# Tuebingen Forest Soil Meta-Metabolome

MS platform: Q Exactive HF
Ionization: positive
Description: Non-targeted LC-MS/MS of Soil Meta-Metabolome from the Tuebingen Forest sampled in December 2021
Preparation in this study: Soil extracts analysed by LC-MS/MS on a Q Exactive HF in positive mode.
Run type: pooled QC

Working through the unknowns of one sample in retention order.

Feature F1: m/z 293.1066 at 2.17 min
20-100%: 108.0448 [C6H6NO+] 138.1025 [C7H12N3+] 156.0115 [C6H6NO2S+] 218.0594 293.1069 [C13H17N4O2S+ (precursor)] | 5-20%: 58.0656 [C3H8N+] 59.0498 [C3H7O+] 68.0501 [C4H6N+] 74.0971 [C4H12N+] 92.0499 [C6H6N+] 101.0600 [C5H9O2+] 136.0868 [C7H10N3+] 219.0623 227.1299 [C13H15N4+ (H2O2S lost)] 244.8856 | 0-5%: 95.0853 109.1013 121.1009 216.8907 220.0557
Ion C13H17N4O2S+, likely [M+H]+ of C13H16N4O2S; structure open. Class: Benzene and substituted derivatives.
Ranked candidates for C13H16N4O2S [M+H]+: 4-amino-N-(4,5,6-trimethylpyrimidin-2-yl)benzenesulfonamide, Cc1nc(NS(=O)(=O)c2ccc(N)cc2)nc(C)c1C 0.17; CCc1cc(C)nc(NS(=O)(=O)c2ccc(N)cc2)n1 0.08; none of these 0.75

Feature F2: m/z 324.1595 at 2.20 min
20-100%: 58.0658 [C3H8N+] 74.0970 [C4H12N+] 254.0812 [C15H12NO3+ (C5H10 lost)] 280.0611 298.0711 306.1489 [C20H20NO2+ (H2O lost)] 324.1588 [C20H22NO3+ (precursor)] | 5-20%: 84.0810 [C5H10N+] 98.9845 133.0286 [C8H5O2+] 154.0432 179.0853 [C14H11+] 195.0809 [C14H11O+] 205.1008 [C16H13+] 207.0817 [C15H11O+] 215.0854 [C17H11+] 217.1013 [C17H13+] 233.0957 243.0820 [C18H11O+ (C2H11NO2 lost)] 245.0952 261.0910 [C18H13O2+ (C2H9NO lost)] 279.1029 [C18H15O3+ (C2H7N lost)] 299.0746 | 0-5%: 57.0705 [C4H9+] 205.0670 226.0497 [C13H8NO3+ (C7H14 lost)] 307.1500 308.1638
Ion C20H22NO3+, likely [M+H]+ of C20H21NO3; structure open.

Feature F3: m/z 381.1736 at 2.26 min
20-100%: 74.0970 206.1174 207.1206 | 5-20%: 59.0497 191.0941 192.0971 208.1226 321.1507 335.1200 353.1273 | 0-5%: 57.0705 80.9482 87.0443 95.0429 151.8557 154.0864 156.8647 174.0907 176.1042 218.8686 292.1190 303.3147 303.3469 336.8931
By mass alone: 74.0970 C4H12N+, 59.0497 C3H7O+. No formula scored well. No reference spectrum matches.

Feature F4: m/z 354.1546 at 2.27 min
20-100%: 58.0658 [C3H8N+] 73.0473 74.0970 [C4H12N+] 91.0577 162.0909 [C10H12NO+] 194.1182 [C11H16NO2+] 222.1124 [C12H16NO3+] 232.0969 [C13H14NO3+] 233.1016 264.1230 [C14H18NO4+ (C3H6O3 lost)] 278.1387 [C15H20NO4+ (C2H4O3 lost)] 285.0091 290.1020 308.1122 310.1640 336.1432 | 5-20%: 204.1020 [C12H14NO2+] 218.9510 220.1330 [C13H18NO2+] 223.1148 250.1060 265.1260 279.1418 291.1044 292.1544 [C16H22NO4+ (CH2O3 lost)] 304.1172 336.0863 354.1581 [C17H24NO7+ (precursor)]
Ion C17H24NO7+, likely [M+H]+ of C17H23NO7; structure open.

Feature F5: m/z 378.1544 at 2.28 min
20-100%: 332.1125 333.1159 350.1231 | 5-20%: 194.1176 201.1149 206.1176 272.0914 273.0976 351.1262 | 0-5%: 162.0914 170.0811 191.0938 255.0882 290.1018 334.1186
Tentative composition C19H24NO7+.

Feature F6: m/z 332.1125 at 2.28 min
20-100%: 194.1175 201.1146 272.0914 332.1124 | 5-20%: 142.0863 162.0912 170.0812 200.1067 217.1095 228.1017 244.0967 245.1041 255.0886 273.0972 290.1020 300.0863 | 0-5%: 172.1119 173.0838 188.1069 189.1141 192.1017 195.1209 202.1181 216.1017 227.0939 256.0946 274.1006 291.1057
Tentative composition C17H18NO6+.

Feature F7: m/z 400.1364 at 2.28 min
20-100%: 74.0970 [C4H12N+] 207.0264 [C8H8NaO5+] 400.1360 [C19H23NNaO7+ (precursor)] | 5-20%: 142.0863 [C7H12NO2+] 164.1069 [C10H14NO+] 170.0807 [C8H12NO3+] 192.0629 [C8H11NNaO3+] 194.1172 [C11H16NO2+] 222.1122 [C12H16NO3+] 251.0913 [C13H15O5+] 354.0947 | 0-5%: 57.0706 [C4H9+] 80.9481 87.9421 89.0600 [C4H9O2+] 127.9479 137.0909 162.0907 168.1397 [C10H18NO+] 191.0320 [C8H8NaO4+] 196.0730 [C11H11NNaO+] 296.1264 [C16H19NNaO3+] 297.1297 340.1139 382.1273 [C19H21NNaO6+ (H2O lost)]
Tentative composition C19H23NNaO7+. This ion alone may not settle the call.

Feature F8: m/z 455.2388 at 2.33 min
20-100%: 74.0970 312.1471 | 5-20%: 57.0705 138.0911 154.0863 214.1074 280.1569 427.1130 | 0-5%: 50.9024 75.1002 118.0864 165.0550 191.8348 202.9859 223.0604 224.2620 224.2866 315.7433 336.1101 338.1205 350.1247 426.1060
By mass alone: 154.0863 C8H12NO2+, 74.0970 C4H12N+. No formula scored well. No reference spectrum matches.
